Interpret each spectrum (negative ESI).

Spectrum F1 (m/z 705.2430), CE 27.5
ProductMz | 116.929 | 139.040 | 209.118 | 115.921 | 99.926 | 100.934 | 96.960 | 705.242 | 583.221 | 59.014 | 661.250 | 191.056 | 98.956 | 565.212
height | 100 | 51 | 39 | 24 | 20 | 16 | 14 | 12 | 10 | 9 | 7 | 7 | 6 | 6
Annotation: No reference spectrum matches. No confident formula. Fragments with one fitting formula: 139.040 C7H7O3-, 59.014 C2H3O2-.

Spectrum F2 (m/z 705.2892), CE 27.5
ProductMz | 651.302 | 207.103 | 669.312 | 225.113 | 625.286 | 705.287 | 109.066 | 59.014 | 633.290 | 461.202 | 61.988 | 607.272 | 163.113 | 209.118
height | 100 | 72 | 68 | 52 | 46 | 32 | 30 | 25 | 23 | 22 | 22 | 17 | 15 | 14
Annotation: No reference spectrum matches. No confident formula. Precursor loses HCl to 669.312. Fragments with one fitting formula: 163.113 C11H15O-, 109.066 C7H9O-, 59.014 C2H3O2-.

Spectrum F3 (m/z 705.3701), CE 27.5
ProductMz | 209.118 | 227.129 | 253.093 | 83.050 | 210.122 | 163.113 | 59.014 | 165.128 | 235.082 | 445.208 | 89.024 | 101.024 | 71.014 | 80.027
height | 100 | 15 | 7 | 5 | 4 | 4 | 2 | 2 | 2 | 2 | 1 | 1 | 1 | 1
assignment | C12H17O3- | C12H19O4- | C9H17O8- | C5H7O- | - | - | - | - | - | - | - | - | - | -
Annotation: Best ion formula, uncertain: C34H57O15-.

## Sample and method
Organism listed for the study: Stemona japonica
MS platform: Q Exactive
Data set: Reference metabolome of Stemona japonica, several tissues, redundant spectra removed
